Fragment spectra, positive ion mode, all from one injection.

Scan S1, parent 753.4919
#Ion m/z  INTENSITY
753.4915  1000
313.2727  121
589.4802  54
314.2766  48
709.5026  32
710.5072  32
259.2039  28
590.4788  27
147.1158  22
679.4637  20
Best ion formula, uncertain: C38H74O12P+. Eluted at 10.3 min.
Fragment ions: 147.1158 C11H15+ | 259.2039 C18H27O+ | 313.2727 C19H37O3+ | 589.4802 C37H65O5+ | 709.5026 C37H74O10P+ loss of CO2 | 753.4915 C38H74O12P+ (precursor)

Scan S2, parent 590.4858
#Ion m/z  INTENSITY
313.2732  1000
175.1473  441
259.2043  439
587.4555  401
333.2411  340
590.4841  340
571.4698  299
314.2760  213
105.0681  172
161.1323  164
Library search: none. No formula scored well. Fragments with one fitting formula: 161.1323 C12H17+. Eluted at 10.3 min.

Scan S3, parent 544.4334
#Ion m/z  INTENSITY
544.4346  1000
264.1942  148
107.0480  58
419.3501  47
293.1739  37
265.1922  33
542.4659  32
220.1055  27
Best ion formula, uncertain: C32H59NNaO4+. Another ion of the same compound would help confirm this. Eluted at 10.4 min.

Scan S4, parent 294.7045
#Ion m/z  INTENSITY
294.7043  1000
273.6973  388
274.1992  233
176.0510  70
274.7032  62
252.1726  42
Reads as inorganic or metal-containing ion. This scan alone may not settle the call. Eluted at 10.6 min.

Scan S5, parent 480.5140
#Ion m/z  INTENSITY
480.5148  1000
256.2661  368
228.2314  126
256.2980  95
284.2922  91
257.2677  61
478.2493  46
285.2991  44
The ion is C32H66NO+. This scan alone may not settle the call. Eluted at 10.7 min.

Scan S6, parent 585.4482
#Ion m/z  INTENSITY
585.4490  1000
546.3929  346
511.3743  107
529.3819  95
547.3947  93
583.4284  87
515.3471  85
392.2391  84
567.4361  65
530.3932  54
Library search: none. No formula scored well. Losses from the precursor: H2O to 567.4361, C4H8 to 529.3819. Eluted at 10.7 min.

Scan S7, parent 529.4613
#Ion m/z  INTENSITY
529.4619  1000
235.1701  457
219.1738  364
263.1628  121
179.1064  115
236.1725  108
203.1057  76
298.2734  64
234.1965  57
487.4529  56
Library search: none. Tentative formulas, best first: C35H61O3+ (75% of fragment height). Top candidate: [M+H]+ of C35H60O3. Under C35H61O3+: fragments: 487.4529 C33H59O2+, 263.1628 C16H23O3+, 235.1701 C15H23O2+, 219.1738 C15H23O+, 203.1057 C13H15O2+, 179.1064 C11H15O2+. Eluted at 10.9 min.

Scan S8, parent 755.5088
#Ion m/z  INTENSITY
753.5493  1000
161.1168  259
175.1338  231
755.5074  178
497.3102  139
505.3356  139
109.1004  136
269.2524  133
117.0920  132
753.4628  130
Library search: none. No formula scored well. Fragments with one fitting formula: 117.0920 C6H13O2+, 109.1004 C8H13+. Eluted at 10.9 min.

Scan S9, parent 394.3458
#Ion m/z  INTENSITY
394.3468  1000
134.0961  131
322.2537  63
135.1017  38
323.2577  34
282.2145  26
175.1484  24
[M+H]+ of C28H43N; best candidate, uncertain: DODPA, CC(C)(C)CC(C)(C)c1ccc(Nc2ccc(C(C)(C)CC(C)(C)C)cc2)cc1. Likely class: Benzene and substituted derivatives. Eluted at 11.0 min.
Possible structures for C28H43N [M+H]+ (probability): DODPA, CC(C)(C)CC(C)(C)c1ccc(Nc2ccc(C(C)(C)CC(C)(C)C)cc2)cc1: 0.69 | CCCCCC(C)(C)c1ccc(Nc2ccc(C(C)(C)CCCCC)cc2)cc1: 0.12 | CCC(C)(C)C(C)(C)c1ccc(Nc2ccc(C(C)(C)C(C)(C)CC)cc2)cc1: 0.04 | none of these: 0.15
Fragment ions: 134.0961 C9H12N+ | 175.1484 C13H19+ | 322.2537 C23H32N+ loss of C5H12 | 394.3468 C28H44N+ (precursor)

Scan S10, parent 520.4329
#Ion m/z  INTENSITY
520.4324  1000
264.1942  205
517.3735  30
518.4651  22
Best ion formula, uncertain: C30H59NNaO4+. Eluted at 11.0 min.

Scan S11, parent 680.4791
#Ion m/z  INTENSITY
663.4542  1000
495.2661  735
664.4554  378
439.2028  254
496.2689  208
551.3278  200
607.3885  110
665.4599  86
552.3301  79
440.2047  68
Likely Tris(2,4-di-tert-butylphenyl)phosphate, CC(C)(C)c1ccc(OP(=O)(Oc2ccc(C(C)(C)C)cc2C(C)(C)C)Oc2ccc(C(C)(C)C)cc2C(C)(C)C)c(C(C)(C)C)c1 (C42H63O4P, [M+NH4]+). Eluted at 11.2 min.
Possible structures for C42H63O4P [M+NH4]+ (probability): Tris(2,4-di-tert-butylphenyl)phosphate, CC(C)(C)c1ccc(OP(=O)(Oc2ccc(C(C)(C)C)cc2C(C)(C)C)Oc2ccc(C(C)(C)C)cc2C(C)(C)C)c(C(C)(C)C)c1: 0.78 | none of these: 0.22
Fragment ions: 439.2028 C26H32O4P+ | 495.2661 C30H40O4P+ | 551.3278 C34H48O4P+ | 607.3885 C38H56O4P+ loss of C4H11N | 663.4542 C42H64O4P+ loss of NH3

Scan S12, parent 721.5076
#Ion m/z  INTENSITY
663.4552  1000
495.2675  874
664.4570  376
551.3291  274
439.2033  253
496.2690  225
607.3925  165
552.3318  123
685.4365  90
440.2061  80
Best ion formula, uncertain: C44H70N2O4P+. Another ion of the same compound would help confirm this. Eluted at 11.2 min.
Fragment ions: 439.2033 C26H32O4P+ | 495.2675 C30H40O4P+ | 551.3291 C34H48O4P+ | 607.3925 C38H56O4P+ | 663.4552 C42H64O4P+ loss of C2H6N2

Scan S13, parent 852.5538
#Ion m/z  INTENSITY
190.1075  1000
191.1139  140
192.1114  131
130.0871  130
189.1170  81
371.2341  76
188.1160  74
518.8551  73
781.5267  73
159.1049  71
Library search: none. No formula scored well. Fragments with one fitting formula: 130.0871 C6H12NO2+. Eluted at 11.3 min.

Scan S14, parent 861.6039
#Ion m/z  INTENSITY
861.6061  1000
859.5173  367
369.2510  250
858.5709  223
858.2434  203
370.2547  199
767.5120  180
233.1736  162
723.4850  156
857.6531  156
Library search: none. No formula scored well. Eluted at 11.4 min.

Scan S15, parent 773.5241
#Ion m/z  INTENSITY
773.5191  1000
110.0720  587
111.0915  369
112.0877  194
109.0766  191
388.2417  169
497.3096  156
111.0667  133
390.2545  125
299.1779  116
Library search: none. No formula scored well. Fragments with one fitting formula: 111.0915 C6H11N2+, 109.0766 C6H9N2+. Eluted at 11.6 min.

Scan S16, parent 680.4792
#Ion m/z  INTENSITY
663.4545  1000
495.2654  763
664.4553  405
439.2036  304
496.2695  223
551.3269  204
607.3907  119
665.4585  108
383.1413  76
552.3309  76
Likely Tris(2,4-di-tert-butylphenyl)phosphate, CC(C)(C)c1ccc(OP(=O)(Oc2ccc(C(C)(C)C)cc2C(C)(C)C)Oc2ccc(C(C)(C)C)cc2C(C)(C)C)c(C(C)(C)C)c1 (C42H63O4P, [M+NH4]+). Likely class: Organic phosphoric acids and derivatives. Eluted at 11.7 min.
Possible structures for C42H63O4P [M+NH4]+ (probability): Tris(2,4-di-tert-butylphenyl)phosphate, CC(C)(C)c1ccc(OP(=O)(Oc2ccc(C(C)(C)C)cc2C(C)(C)C)Oc2ccc(C(C)(C)C)cc2C(C)(C)C)c(C(C)(C)C)c1: 0.84 | none of these: 0.16
Fragment ions: 383.1413 C22H24O4P+ | 439.2036 C26H32O4P+ | 495.2654 C30H40O4P+ | 551.3269 C34H48O4P+ | 607.3907 C38H56O4P+ loss of C4H11N | 663.4545 C42H64O4P+ loss of NH3

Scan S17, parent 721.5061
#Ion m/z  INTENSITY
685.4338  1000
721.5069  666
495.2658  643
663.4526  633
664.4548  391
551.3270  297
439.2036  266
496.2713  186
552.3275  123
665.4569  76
Best ion formula, uncertain: C44H70N2O4P+. Another ion of the same compound would help confirm this. Eluted at 11.8 min.
Fragment ions: 439.2036 C26H32O4P+ | 495.2658 C30H40O4P+ | 551.3270 C34H48O4P+ | 663.4526 C42H64O4P+ loss of C2H6N2 | 721.5069 C44H70N2O4P+ (precursor)

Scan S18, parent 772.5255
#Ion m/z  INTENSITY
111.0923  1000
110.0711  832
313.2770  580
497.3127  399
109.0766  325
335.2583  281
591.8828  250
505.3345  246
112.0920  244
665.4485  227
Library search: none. No formula scored well. Fragments with one fitting formula: 111.0923 C6H11N2+, 109.0766 C6H9N2+. Eluted at 11.9 min.

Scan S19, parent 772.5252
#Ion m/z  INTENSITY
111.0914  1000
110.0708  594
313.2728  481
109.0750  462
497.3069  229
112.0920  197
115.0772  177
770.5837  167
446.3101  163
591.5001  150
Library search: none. No formula scored well. Fragments with one fitting formula: 111.0914 C6H11N2+, 110.0708 C5H8N3+. Eluted at 11.9 min.

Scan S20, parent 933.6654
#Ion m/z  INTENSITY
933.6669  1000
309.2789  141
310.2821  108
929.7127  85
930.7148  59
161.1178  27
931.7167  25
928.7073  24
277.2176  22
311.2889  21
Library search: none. No formula scored well. Fragments with one fitting formula: 161.1178 C8H17O3+. Eluted at 12.1 min.

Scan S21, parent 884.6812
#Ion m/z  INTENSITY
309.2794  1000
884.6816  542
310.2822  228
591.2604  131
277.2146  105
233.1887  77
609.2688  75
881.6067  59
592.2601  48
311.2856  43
Likely formula C50H90O11 ([M+NH4]+, ion C50H94NO11+). This scan alone may not settle the call. Eluted at 12.2 min.
Possible structures for C50H90O11 [M+NH4]+ (probability): CCCCCCCCC=CCCCCCCCC(=O)OCCOCCOCCOCCOCCOCCOCCOCCOCCOc1ccc(CCCCCCCC)cc1 (in silico): 0.14 | none of these: 0.86
Fragment ions: 233.1887 C16H25O+ | 277.2146 C18H29O2+ | 309.2794 C20H37O2+ | 884.6816 C50H94NO11+ (precursor)

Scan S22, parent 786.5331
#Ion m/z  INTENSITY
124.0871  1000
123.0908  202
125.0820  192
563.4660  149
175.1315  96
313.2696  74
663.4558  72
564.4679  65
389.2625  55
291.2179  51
Best ion formula, uncertain: C42H77NO10P+. Eluted at 12.2 min.
Fragment ions: 291.2179 C15H31O5+ | 563.4660 C35H63O5+ | 663.4558 C35H68O9P+

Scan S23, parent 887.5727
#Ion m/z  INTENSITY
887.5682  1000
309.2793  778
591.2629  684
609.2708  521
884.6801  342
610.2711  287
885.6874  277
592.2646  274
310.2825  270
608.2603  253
Best ion formula, uncertain: C55H75N4O6+. Likely class: Tetrapyrroles and derivatives. Eluted at 12.2 min.
Possible structures for C55H74N4O6 [M+H]+ (probability): Bacteriochlorophyll B, CC=C1c2cc3[nH]c4c(c3C)C(=O)C(C(=O)OC)c4c3nc(cc4[nH]c(cc(n2)C1C)c(C(C)=O)c4C)C(C)C3CCC(=O)OCC=C(C)CCCC(C)CCCC(C)CCCC(C)C: 0.21 | none of these: 0.79
Fragment ions: 309.2793 C20H37O2+ | 591.2629 C35H35N4O5+ | 608.2603 C35H36N4O6+• | 609.2708 C35H37N4O6+ | 887.5682 C55H75N4O6+ (precursor)

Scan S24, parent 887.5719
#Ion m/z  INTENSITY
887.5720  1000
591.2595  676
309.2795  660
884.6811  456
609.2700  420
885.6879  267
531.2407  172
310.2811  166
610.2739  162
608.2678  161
Best ion formula, uncertain: C55H75N4O6+. Likely class: Tetrapyrroles and derivatives. Eluted at 12.2 min.
Possible structures for C55H74N4O6 [M+H]+ (probability): Bacteriochlorophyll B, CC=C1c2cc3[nH]c4c(c3C)C(=O)C(C(=O)OC)c4c3nc(cc4[nH]c(cc(n2)C1C)c(C(C)=O)c4C)C(C)C3CCC(=O)OCC=C(C)CCCC(C)CCCC(C)CCCC(C)C: 0.32 | none of these: 0.68
Fragment ions: 309.2795 C20H37O2+ | 531.2407 C33H31N4O3+ | 591.2595 C35H35N4O5+ | 609.2700 C35H37N4O6+ | 887.5720 C55H75N4O6+ (precursor)

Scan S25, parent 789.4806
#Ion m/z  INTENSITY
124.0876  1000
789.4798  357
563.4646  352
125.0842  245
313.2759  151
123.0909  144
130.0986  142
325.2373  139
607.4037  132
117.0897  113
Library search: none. No formula scored well. Fragments with one fitting formula: 123.0909 C7H11N2+. Eluted at 12.2 min.

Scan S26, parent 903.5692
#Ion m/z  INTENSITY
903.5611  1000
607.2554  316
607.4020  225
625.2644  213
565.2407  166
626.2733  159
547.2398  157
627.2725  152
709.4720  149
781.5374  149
Best ion formula, uncertain: C55H75N4O7+. This scan alone may not settle the call. Eluted at 12.3 min.
Possible structures for C55H74N4O7 [M+H]+ (probability): C=Cc1c(C)c2cc3nc(c4c5nc(cc6[nH]c(cc1[nH]2)c(C)c6CC)C(C)=C5C(=O)OC4(O)C(=O)OC)C(CCC(=O)OCC=C(C)CCCC(C)CCCC(C)CCCC(C)C)C3C: 0.14 | none of these: 0.86
Fragment ions: 547.2398 C31H35N2O7+ | 565.2407 C33H33N4O5+ | 607.2554 C35H35N4O6+ | 625.2644 C35H37N4O7+ | 626.2733 C35H38N4O7+• | 903.5611 C55H75N4O7+ (precursor)

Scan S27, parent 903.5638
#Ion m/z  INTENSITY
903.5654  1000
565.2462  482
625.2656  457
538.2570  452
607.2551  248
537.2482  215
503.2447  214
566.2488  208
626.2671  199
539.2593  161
Likely formula C55H74N4O7 ([M+H]+, ion C55H75N4O7+). Eluted at 12.3 min.
Possible structures for C55H74N4O7 [M+H]+ (probability): C=Cc1c(C)c2cc3nc(c4c5nc(cc6[nH]c(cc1[nH]2)c(C)c6CC)C(C)=C5C(=O)OC4(O)C(=O)OC)C(CCC(=O)OCC=C(C)CCCC(C)CCCC(C)CCCC(C)C)C3C: 0.52 | none of these: 0.48
Fragment ions: 537.2482 C32H33N4O4+ | 565.2462 C33H33N4O5+ | 607.2551 C35H35N4O6+ | 625.2656 C35H37N4O7+ | 903.5654 C55H75N4O7+ (precursor)

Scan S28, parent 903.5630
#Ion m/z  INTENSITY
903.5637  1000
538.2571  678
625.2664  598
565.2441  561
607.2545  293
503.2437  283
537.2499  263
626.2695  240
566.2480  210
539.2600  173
Best ion formula, uncertain: C55H75N4O7+. This scan alone may not settle the call. Eluted at 12.4 min.
Possible structures for C55H74N4O7 [M+H]+ (probability): C=Cc1c(C)c2cc3nc(c4c5nc(cc6[nH]c(cc1[nH]2)c(C)c6CC)C(C)=C5C(=O)OC4(O)C(=O)OC)C(CCC(=O)OCC=C(C)CCCC(C)CCCC(C)CCCC(C)C)C3C: 0.14 | none of these: 0.86
Fragment ions: 537.2499 C32H33N4O4+ | 565.2441 C33H33N4O5+ | 607.2545 C35H35N4O6+ | 625.2664 C35H37N4O7+ | 903.5637 C55H75N4O7+ (precursor)

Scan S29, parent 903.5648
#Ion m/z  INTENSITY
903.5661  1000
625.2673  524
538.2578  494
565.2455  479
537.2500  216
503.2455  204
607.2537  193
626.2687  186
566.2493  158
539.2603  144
Likely formula C55H74N4O7 ([M+H]+, ion C55H75N4O7+). Eluted at 12.5 min.
Possible structures for C55H74N4O7 [M+H]+ (probability): C=Cc1c(C)c2cc3nc(c4c5nc(cc6[nH]c(cc1[nH]2)c(C)c6CC)C(C)=C5C(=O)OC4(O)C(=O)OC)C(CCC(=O)OCC=C(C)CCCC(C)CCCC(C)CCCC(C)C)C3C: 0.53 | none of these: 0.47
Fragment ions: 537.2500 C32H33N4O4+ | 565.2455 C33H33N4O5+ | 607.2537 C35H35N4O6+ | 625.2673 C35H37N4O7+ | 903.5661 C55H75N4O7+ (precursor)

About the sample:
Source: Cyanobacteria
Mass spectrometer: maXis
Study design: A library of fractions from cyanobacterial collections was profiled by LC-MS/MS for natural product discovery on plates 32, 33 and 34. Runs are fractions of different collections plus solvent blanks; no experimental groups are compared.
Study: Cyanobacteria Plate 32 33 34
